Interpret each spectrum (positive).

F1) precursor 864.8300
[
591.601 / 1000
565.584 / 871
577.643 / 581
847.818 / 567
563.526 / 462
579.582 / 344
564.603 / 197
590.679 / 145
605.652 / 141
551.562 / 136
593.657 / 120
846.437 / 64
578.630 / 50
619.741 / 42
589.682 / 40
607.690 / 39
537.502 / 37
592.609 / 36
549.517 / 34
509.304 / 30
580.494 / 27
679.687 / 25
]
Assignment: Ion formula probably C55H108NO5+. The selected precursor is its M+2 isotope peak. Elutes at 4258 s.

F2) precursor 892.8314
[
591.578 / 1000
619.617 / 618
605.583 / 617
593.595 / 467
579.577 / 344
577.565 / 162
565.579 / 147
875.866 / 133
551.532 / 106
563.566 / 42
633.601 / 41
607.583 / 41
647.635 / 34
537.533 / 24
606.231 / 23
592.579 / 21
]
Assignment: Ion formula probably C56H110NO6+. This scan alone may not settle the call. Elutes at 4259 s.

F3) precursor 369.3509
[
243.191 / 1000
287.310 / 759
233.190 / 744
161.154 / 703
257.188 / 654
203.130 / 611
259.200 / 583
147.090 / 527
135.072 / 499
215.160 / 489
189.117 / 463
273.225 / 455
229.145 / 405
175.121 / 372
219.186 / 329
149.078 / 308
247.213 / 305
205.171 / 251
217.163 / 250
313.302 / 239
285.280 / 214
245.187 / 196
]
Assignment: Ion formula C27H45+; adduct and structure open. This scan alone may not settle the call. Much of the strong signal is not assigned to this ion. Elutes at 4262 s.

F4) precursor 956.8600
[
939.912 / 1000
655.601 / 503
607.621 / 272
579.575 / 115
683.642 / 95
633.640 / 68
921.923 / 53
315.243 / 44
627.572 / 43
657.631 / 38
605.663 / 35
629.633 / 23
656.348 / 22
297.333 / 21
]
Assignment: Ion formula probably C61H114NO6+. This scan alone may not settle the call. Much of the strong signal is not assigned to this ion. Elutes at 4263 s.

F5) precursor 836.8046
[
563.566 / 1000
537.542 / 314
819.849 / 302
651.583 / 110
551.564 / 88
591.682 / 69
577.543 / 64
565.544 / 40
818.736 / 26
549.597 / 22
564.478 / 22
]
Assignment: Ion formula probably C53H106NO5+. This scan alone may not settle the call. Elutes at 4265 s.

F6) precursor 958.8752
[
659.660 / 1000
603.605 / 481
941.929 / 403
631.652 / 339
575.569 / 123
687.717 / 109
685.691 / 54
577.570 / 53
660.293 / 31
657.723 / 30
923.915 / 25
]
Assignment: Ion formula probably C61H116NO6+. This scan alone may not settle the call. Elutes at 4266 s.

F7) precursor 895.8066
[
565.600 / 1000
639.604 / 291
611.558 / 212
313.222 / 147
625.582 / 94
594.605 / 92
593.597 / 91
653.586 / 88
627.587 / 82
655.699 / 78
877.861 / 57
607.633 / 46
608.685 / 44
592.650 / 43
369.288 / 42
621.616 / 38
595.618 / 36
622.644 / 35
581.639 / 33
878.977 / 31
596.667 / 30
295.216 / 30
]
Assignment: Ion formula C59H107O5+; adduct and structure open. This scan alone may not settle the call. Much of the strong signal is not assigned to this ion. Elutes at 4267 s.

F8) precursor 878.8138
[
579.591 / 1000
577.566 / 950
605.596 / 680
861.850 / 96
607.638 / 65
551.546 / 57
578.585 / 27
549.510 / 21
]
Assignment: Ion formula C55H108NO6+; adduct and structure open. This scan alone may not settle the call. Elutes at 4273 s.

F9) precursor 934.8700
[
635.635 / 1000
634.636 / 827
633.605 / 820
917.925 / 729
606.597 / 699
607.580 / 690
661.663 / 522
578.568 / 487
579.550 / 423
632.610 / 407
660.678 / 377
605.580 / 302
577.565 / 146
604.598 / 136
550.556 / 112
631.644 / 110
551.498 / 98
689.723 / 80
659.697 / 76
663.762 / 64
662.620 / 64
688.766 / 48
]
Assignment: Ion formula probably C59H114NO6+. The selected precursor is its M+2 isotope peak. Elutes at 4279 s.

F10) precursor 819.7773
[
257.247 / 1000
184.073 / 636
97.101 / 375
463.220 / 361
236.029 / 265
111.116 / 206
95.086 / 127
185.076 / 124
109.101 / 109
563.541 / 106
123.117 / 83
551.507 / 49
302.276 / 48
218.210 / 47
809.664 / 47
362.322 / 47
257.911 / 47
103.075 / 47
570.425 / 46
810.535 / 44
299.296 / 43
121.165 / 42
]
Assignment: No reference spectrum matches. No formula scored well. Small ions: 123.117 C9H15+, 111.116 C8H15+, 109.101 C8H13+, 97.101 C7H13+, 95.086 C7H11+. Elutes at 4279 s.

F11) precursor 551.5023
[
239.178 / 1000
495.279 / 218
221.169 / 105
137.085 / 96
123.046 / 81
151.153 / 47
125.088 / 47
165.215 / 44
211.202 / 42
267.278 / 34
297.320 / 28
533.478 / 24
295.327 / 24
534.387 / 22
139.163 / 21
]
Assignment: Ion formula C35H67O4+; adduct and structure open. Class: Glycerolipids. This scan alone may not settle the call. Confidence 0.98. Elutes at 4284 s.
Annotated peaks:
  m/z 239.178 C18H23+

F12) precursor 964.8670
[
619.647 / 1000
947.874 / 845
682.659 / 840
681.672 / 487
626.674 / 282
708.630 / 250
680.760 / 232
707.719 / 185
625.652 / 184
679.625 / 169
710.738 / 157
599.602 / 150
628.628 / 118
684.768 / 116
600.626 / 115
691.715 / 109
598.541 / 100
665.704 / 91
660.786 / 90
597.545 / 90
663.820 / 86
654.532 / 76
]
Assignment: Ion formula probably C63H114NO5+. Another ion of the same compound would help confirm this. Elutes at 4285 s.

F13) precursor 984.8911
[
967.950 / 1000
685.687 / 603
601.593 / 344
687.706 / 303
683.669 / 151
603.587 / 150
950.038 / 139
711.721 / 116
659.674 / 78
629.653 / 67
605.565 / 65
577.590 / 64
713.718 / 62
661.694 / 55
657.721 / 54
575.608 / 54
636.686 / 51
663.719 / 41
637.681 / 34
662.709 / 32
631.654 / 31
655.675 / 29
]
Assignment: Ion formula probably C63H118NO6+. Elutes at 4288 s.

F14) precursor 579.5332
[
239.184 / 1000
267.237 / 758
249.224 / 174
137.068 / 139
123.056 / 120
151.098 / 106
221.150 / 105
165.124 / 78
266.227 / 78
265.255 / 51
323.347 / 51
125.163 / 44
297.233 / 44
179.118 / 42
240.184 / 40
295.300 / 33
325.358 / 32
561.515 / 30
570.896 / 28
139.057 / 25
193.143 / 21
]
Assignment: Ion formula C37H71O4+; adduct and structure open. This scan alone may not settle the call. Elutes at 4290 s.

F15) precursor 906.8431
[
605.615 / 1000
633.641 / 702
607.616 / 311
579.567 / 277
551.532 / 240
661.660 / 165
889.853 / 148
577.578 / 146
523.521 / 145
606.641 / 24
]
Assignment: Ion formula C57H112NO6+; adduct and structure open. This scan alone may not settle the call. Elutes at 4292 s.

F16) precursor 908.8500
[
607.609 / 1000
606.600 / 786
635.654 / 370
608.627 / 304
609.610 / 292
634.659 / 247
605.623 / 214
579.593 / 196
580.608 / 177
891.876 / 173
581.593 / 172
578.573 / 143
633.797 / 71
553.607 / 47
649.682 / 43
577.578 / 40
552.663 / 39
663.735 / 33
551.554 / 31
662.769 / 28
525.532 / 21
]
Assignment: Ion formula probably C57H112NO6+. The selected precursor is its M+2 isotope peak. Elutes at 4300 s.

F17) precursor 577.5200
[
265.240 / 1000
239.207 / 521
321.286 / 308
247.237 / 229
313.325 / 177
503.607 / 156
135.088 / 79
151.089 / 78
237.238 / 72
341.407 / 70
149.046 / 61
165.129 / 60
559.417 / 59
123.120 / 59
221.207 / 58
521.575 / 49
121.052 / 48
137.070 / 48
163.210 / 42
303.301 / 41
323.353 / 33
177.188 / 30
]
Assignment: Ion formula C37H69O4+; adduct and structure open. This scan alone may not settle the call. Much of the strong signal is not assigned to this ion. Elutes at 4304 s.

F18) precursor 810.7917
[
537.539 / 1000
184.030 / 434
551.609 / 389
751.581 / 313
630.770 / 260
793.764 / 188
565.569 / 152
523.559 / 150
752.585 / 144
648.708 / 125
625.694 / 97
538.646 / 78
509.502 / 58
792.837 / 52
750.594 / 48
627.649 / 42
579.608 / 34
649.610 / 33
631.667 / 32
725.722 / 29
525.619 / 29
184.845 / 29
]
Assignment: Ion formula probably C51H104NO5+. This scan alone may not settle the call. Much of the strong signal is not assigned to this ion. Elutes at 4307 s.

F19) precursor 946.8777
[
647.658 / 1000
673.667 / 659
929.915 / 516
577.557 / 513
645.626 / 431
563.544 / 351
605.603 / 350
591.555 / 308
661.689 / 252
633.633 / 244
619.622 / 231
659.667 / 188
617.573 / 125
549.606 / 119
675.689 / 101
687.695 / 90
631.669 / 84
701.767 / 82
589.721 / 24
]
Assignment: Ion formula probably C60H116NO6+. Elutes at 4312 s.

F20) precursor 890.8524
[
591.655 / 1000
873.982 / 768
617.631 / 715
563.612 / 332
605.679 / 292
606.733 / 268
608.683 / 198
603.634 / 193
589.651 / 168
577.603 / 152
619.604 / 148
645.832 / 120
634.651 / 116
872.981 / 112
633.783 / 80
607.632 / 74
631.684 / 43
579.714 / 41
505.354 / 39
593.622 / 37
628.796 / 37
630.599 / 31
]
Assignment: Ion formula probably C57H112NO5+. Elutes at 4320 s.

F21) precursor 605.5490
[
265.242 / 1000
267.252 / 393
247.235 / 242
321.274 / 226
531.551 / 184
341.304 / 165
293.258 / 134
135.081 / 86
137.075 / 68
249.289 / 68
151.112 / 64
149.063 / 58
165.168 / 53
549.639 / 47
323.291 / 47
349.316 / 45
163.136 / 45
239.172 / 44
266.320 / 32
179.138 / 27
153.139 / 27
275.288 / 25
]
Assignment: Ion formula C39H73O4+; adduct and structure open. This scan alone may not settle the call. Much of the strong signal is not assigned to this ion. Elutes at 4322 s.

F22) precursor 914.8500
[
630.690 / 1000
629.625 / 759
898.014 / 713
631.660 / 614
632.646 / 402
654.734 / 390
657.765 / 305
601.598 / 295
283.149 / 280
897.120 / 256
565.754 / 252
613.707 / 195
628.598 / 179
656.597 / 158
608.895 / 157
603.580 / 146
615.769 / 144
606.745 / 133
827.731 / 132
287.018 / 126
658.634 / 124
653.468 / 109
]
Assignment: Ion formula probably C59H112NO5+. Elutes at 4323 s.

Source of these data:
Source: Homo sapiens
Mass spectrometer: LTQ Orbitrap Velos
Preparation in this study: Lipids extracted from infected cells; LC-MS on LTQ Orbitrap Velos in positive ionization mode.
Sample: dose: MOI 5; treatment: icSARS-CoV delta ORF6 mutant infection; strain: 2B4; method: lipidomics, positive ionization, LTQ Orbitrap Velos; material: cells; time: 12 h post-infection
Study: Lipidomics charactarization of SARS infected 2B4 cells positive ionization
Keywords: proteomics
